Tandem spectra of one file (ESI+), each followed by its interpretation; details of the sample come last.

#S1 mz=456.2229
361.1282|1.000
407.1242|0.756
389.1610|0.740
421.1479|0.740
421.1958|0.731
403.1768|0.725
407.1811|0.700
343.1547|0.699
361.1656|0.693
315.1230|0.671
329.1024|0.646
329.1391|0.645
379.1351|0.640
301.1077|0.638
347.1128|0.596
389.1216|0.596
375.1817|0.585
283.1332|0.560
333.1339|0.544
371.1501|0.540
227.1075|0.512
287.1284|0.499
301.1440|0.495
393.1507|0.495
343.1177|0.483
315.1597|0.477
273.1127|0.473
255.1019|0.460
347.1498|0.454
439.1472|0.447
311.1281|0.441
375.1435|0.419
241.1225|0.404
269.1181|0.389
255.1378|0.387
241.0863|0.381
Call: Likely formula C22H30O9 ([M+NH4]+, ion C22H34NO9+). Retention 6.6 min.

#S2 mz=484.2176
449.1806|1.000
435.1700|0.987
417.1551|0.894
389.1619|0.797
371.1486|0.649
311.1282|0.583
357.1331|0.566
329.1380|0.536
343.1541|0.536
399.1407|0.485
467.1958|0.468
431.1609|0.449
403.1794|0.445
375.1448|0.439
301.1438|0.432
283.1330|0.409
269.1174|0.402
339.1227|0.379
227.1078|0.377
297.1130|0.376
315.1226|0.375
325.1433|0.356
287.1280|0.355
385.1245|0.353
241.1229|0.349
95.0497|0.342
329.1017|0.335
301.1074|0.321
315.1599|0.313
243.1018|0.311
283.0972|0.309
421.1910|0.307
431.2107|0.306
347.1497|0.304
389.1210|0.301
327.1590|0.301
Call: Likely formula C23H30O10 ([M+NH4]+, ion C23H34NO10+). Retention 6.7 min.

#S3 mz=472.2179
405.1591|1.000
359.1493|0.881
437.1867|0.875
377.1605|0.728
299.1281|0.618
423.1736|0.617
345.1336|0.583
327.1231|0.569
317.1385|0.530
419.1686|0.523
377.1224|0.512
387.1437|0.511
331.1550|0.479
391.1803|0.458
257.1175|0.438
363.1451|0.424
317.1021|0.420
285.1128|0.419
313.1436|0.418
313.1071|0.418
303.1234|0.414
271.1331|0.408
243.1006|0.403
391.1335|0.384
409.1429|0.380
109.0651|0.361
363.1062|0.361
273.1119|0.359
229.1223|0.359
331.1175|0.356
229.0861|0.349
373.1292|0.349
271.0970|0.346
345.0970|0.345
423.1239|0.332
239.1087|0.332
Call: The ion is C22H34NO10+. Retention 6.4 min.

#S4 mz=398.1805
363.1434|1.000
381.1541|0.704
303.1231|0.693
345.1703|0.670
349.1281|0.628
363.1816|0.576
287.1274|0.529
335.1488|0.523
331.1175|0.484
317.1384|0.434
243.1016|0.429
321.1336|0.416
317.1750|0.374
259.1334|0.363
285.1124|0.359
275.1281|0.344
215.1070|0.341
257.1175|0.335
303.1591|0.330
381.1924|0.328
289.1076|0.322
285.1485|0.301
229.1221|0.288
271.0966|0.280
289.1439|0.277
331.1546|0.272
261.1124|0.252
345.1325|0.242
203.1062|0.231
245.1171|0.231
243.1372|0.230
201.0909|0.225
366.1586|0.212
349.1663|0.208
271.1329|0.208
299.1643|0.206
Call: Likely formula C19H24O8 ([M+NH4]+, ion C19H28NO8+). Confidence 0.96. Retention 6.4 min.
Assigned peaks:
  201.0909: C13H13O2+
  203.1062: C13H15O2+
  215.1070: C14H15O2+
  229.1221: C15H17O2+
  245.1171: C15H17O3+
  257.1175: C16H17O3+
  259.1334: C16H19O3+
  261.1124: C15H17O4+
  271.0966: C16H15O4+
  271.1329: C17H19O3+
  275.1281: C16H19O4+
  285.1124: C17H17O4+
  285.1485: C18H21O3+
  289.1076: C16H17O5+
  289.1439: C17H21O4+
  303.1231: C17H19O5+ (loss of C2H9NO3)
  303.1591: C18H23O4+ (loss of CH5NO4)
  317.1384: C18H21O5+ (loss of CH7NO3)
  321.1336: C17H21O6+ (loss of C2H7NO2)
  331.1175: C18H19O6+ (loss of CH9NO2)
  335.1488: C18H23O6+ (loss of CH5NO2)
  349.1281: C18H21O7+ (loss of CH7NO)

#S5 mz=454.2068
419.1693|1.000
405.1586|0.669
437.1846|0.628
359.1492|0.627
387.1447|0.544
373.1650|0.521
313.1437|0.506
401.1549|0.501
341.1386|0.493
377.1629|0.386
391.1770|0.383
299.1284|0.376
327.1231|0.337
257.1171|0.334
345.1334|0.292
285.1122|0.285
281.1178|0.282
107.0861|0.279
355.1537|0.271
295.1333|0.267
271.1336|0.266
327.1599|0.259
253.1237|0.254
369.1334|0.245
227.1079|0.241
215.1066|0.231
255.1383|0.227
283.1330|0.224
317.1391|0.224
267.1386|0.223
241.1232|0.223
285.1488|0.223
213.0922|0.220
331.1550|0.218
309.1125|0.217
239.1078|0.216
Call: Likely formula C22H28O9 ([M+NH4]+, ion C22H32NO9+). Confidence 0.98. Retention 6.3 min.
Assigned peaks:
  107.0861: C8H11+
  213.0922: C14H13O2+
  215.1066: C14H15O2+
  227.1079: C15H15O2+
  239.1078: C16H15O2+
  241.1232: C16H17O2+
  255.1383: C17H19O2+
  257.1171: C16H17O3+
  271.1336: C17H19O3+
  285.1488: C18H21O3+
  295.1333: C19H19O3+
  309.1125: C19H17O4+
  313.1437: C19H21O4+
  317.1391: C18H21O5+
  327.1231: C19H19O5+
  327.1599: C20H23O4+
  331.1550: C19H23O5+
  341.1386: C20H21O5+
  345.1334: C19H21O6+
  359.1492: C20H23O6+ (loss of C2H9NO3)
  369.1334: C21H21O6+ (loss of CH11NO3)
  373.1650: C21H25O6+ (loss of CH7NO3)
  387.1447: C21H23O7+ (loss of CH9NO2)
  391.1770: C21H27O7+ (loss of CH5NO2)

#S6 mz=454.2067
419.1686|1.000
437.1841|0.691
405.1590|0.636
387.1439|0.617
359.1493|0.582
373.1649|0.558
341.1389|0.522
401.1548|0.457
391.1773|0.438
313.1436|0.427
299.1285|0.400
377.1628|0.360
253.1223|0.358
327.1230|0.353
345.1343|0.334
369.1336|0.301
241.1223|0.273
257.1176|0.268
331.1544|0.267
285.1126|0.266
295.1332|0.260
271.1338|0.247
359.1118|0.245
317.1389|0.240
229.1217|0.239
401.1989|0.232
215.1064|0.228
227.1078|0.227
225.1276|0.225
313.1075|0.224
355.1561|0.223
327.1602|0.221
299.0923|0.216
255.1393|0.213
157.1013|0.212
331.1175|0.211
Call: Likely formula C22H28O9 ([M+NH4]+, ion C22H32NO9+). Confidence 0.98. Retention 6.4 min.
Assigned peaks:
  157.1013: C12H13+
  215.1064: C14H15O2+
  225.1276: C16H17O+
  227.1078: C15H15O2+
  241.1223: C16H17O2+
  255.1393: C17H19O2+
  257.1176: C16H17O3+
  271.1338: C17H19O3+
  295.1332: C19H19O3+
  313.1436: C19H21O4+
  317.1389: C18H21O5+
  327.1230: C19H19O5+
  327.1602: C20H23O4+
  331.1544: C19H23O5+
  341.1389: C20H21O5+
  345.1343: C19H21O6+
  359.1493: C20H23O6+ (loss of C2H9NO3)
  369.1336: C21H21O6+ (loss of CH11NO3)
  373.1649: C21H25O6+ (loss of CH7NO3)
  387.1439: C21H23O7+ (loss of CH9NO2)

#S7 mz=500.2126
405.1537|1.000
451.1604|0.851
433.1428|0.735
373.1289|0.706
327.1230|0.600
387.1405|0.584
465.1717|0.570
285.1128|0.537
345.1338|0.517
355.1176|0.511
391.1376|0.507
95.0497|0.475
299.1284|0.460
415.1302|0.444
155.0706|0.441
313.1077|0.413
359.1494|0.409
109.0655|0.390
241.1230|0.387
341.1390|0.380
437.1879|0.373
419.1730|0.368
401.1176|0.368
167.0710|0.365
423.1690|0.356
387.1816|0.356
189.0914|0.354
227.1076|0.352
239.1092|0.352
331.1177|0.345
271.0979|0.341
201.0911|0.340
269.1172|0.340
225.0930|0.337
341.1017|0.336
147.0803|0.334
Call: The ion is C23H34NO11+. Confidence 1.00. Retention 6.6 min.
Assigned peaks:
  95.0497: C6H7O+
  109.0655: C7H9O+
  147.0803: C10H11O+
  155.0706: C8H11O3+
  167.0710: C9H11O3+
  189.0914: C12H13O2+
  201.0911: C13H13O2+
  227.1076: C15H15O2+
  241.1230: C16H17O2+
  269.1172: C17H17O3+
  271.0979: C16H15O4+
  341.1390: C20H21O5+
  355.1176: C20H19O6+
  359.1494: C20H23O6+
  373.1289: C20H21O7+
  387.1816: C22H27O6+
  451.1604: C22H27O10+ (loss of CH7NO)

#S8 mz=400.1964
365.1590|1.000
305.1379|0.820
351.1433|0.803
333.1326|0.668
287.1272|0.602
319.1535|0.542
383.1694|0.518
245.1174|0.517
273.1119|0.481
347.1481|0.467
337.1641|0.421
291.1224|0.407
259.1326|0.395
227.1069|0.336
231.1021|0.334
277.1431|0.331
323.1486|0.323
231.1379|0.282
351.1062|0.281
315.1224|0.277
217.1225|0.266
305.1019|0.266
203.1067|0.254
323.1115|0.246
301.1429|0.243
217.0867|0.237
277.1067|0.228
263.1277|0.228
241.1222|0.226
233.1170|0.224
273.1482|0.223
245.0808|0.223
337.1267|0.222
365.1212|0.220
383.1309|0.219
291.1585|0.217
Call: Likely formula C19H26O8 ([M+NH4]+, ion C19H30NO8+). Retention 6.5 min.

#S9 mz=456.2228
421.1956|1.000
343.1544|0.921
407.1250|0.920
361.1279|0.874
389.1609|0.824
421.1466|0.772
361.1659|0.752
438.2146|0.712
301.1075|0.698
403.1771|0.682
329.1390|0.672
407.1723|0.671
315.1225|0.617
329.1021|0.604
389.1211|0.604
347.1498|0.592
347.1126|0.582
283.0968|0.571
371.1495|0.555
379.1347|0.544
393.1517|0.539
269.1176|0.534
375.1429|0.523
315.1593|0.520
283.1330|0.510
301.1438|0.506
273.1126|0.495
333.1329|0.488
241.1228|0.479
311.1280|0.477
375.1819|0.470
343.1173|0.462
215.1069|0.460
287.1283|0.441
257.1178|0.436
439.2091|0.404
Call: Likely formula C22H30O9 ([M+NH4]+, ion C22H34NO9+). Retention 6.7 min.

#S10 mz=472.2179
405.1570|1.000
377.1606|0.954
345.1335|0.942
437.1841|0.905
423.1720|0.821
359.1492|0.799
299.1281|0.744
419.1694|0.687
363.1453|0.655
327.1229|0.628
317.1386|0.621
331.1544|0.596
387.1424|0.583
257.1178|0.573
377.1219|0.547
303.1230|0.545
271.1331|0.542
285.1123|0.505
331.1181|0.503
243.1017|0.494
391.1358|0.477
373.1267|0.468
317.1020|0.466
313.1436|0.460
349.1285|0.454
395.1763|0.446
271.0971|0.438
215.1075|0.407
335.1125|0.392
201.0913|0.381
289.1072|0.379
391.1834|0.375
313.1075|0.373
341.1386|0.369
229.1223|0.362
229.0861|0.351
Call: The ion is C22H34NO10+. Retention 6.6 min.

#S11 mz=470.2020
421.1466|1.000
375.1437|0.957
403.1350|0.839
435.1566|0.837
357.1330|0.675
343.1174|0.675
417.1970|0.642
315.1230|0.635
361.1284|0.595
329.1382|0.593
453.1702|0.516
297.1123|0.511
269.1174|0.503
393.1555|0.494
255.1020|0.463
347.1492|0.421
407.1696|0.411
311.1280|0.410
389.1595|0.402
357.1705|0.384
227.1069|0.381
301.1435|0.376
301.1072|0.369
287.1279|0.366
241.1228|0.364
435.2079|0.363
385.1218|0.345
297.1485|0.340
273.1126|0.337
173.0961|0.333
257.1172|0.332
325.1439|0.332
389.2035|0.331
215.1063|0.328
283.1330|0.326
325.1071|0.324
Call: Likely formula C22H28O10 ([M+NH4]+, ion C22H32NO10+). Confidence 0.96. Retention 6.6 min.
Assigned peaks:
  173.0961: C12H13O+
  215.1063: C14H15O2+
  227.1069: C15H15O2+
  241.1228: C16H17O2+
  255.1020: C16H15O3+
  257.1172: C16H17O3+
  273.1126: C16H17O4+
  287.1279: C17H19O4+
  297.1485: C19H21O3+
  301.1435: C18H21O4+
  311.1280: C19H19O4+
  325.1071: C19H17O5+
  325.1439: C20H21O4+
  329.1382: C19H21O5+
  343.1174: C19H19O6+
  347.1492: C19H23O6+
  357.1705: C21H25O5+
  361.1284: C19H21O7+
  375.1437: C20H23O7+ (loss of C2H9NO3)
  389.1595: C21H25O7+ (loss of CH7NO3)
  393.1555: C20H25O8+ (loss of C2H7NO2)

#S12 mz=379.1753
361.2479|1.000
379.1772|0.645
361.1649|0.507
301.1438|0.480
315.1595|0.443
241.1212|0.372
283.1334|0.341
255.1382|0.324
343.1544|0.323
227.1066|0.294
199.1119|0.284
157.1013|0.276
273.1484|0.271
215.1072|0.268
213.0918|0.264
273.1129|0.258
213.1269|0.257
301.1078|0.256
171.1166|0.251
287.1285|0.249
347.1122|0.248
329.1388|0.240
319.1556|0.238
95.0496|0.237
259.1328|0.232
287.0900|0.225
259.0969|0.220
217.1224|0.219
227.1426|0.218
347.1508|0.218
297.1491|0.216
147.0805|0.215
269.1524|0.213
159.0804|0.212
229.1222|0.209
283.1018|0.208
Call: Likely formula C20H26O7 ([M+H]+, ion C20H27O7+). Confidence 0.93. Retention 6.3 min.
Assigned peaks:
  95.0496: C6H7O+
  147.0805: C10H11O+
  157.1013: C12H13+
  159.0804: C11H11O+
  171.1166: C13H15+
  199.1119: C14H15O+
  213.0918: C14H13O2+
  213.1269: C15H17O+
  215.1072: C14H15O2+
  217.1224: C14H17O2+
  227.1066: C15H15O2+
  227.1426: C16H19O+
  229.1222: C15H17O2+
  255.1382: C17H19O2+
  259.0969: C15H15O4+
  259.1328: C16H19O3+
  273.1129: C16H17O4+
  273.1484: C17H21O3+
  283.1334: C18H19O3+ (loss of C2H8O4)
  287.1285: C17H19O4+ (loss of C3H8O3)
  297.1491: C19H21O3+ (loss of CH6O4)
  301.1078: C17H17O5+ (loss of C3H10O2)
  301.1438: C18H21O4+ (loss of C2H6O3)
  315.1595: C19H23O4+ (loss of CH2O2 + H2O)
  319.1556: C18H23O5+ (loss of C2H4O2)
  329.1388: C19H21O5+ (loss of CH6O2)
  343.1544: C20H23O5+ (loss of 2 H2O)
  361.1649: C20H25O6+ (loss of H2O)
  379.1772: C20H27O7+ (precursor)

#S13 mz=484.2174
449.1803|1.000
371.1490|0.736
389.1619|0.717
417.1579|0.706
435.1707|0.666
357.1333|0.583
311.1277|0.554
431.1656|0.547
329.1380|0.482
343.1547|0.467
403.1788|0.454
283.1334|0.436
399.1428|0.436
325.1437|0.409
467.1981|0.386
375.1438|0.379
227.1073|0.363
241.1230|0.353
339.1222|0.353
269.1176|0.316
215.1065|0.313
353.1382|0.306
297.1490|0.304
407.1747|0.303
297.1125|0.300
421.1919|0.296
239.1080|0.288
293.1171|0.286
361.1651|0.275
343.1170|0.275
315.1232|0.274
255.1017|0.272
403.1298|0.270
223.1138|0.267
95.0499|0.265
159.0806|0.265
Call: Likely formula C23H30O10 ([M+NH4]+, ion C23H34NO10+). Retention 6.5 min.

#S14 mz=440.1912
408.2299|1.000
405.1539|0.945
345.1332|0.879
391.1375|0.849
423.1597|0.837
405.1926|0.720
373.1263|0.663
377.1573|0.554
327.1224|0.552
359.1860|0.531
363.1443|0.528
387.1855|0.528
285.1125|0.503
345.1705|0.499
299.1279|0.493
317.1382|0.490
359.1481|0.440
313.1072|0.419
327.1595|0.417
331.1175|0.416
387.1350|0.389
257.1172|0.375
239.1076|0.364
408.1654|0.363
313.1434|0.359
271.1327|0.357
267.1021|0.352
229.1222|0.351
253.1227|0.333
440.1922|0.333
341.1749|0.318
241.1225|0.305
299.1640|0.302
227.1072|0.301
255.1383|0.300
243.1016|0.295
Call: The ion is C21H30NO9+. Confidence 0.99. Retention 6.5 min.
Assigned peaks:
  227.1072: C15H15O2+
  229.1222: C15H17O2+
  239.1076: C16H15O2+
  241.1225: C16H17O2+
  243.1016: C15H15O3+
  255.1383: C17H19O2+
  257.1172: C16H17O3+
  271.1327: C17H19O3+
  299.1279: C18H19O4+
  299.1640: C19H23O3+
  313.1072: C18H17O5+
  313.1434: C19H21O4+
  317.1382: C18H21O5+
  327.1595: C20H23O4+
  331.1175: C18H19O6+
  345.1332: C19H21O6+ (loss of C2H9NO3)
  345.1705: C20H25O5+ (loss of CH5NO4)
  363.1443: C19H23O7+ (loss of C2H7NO2)
  408.1654: C20H26NO8+ (loss of CH4O)
  440.1922: C21H30NO9+ (precursor)

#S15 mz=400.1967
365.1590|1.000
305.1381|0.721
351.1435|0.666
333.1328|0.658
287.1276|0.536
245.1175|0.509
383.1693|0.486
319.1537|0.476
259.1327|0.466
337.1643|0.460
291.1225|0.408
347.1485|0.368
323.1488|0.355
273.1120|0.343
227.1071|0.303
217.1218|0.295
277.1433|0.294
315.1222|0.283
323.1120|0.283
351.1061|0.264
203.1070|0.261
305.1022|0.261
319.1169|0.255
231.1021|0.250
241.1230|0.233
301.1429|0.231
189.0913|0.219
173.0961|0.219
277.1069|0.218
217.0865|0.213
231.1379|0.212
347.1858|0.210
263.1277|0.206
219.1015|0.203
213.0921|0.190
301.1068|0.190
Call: Likely formula C19H26O8 ([M+NH4]+, ion C19H30NO8+). Retention 6.6 min.

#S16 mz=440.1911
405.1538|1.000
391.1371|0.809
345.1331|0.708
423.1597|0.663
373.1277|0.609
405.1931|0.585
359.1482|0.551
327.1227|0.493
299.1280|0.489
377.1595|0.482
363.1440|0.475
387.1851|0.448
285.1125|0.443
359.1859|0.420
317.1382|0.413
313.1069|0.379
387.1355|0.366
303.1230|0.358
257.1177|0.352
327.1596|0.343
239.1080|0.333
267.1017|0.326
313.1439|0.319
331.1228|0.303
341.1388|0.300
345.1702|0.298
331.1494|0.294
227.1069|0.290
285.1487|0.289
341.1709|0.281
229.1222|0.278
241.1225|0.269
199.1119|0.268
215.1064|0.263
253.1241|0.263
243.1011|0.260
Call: Likely formula C21H26O9 ([M+NH4]+, ion C21H30NO9+). Confidence 0.97. Retention 6.4 min.
Assigned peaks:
  199.1119: C14H15O+
  215.1064: C14H15O2+
  227.1069: C15H15O2+
  229.1222: C15H17O2+
  239.1080: C16H15O2+
  241.1225: C16H17O2+
  243.1011: C15H15O3+
  257.1177: C16H17O3+
  285.1487: C18H21O3+
  299.1280: C18H19O4+
  303.1230: C17H19O5+
  313.1069: C18H17O5+
  313.1439: C19H21O4+
  317.1382: C18H21O5+
  327.1227: C19H19O5+
  327.1596: C20H23O4+
  341.1388: C20H21O5+ (loss of CH9NO4)
  345.1331: C19H21O6+ (loss of C2H9NO3)
  345.1702: C20H25O5+ (loss of CH5NO4)
  363.1440: C19H23O7+ (loss of C2H7NO2)
  377.1595: C20H25O7+ (loss of CH5NO2)

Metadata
Source given for the study: environmental samples
MS platform: Q Exactive
Preparation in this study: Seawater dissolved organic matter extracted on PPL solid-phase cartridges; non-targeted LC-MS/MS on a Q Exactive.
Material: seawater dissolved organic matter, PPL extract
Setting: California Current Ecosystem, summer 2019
Extract: PPL solid-phase extraction
Study: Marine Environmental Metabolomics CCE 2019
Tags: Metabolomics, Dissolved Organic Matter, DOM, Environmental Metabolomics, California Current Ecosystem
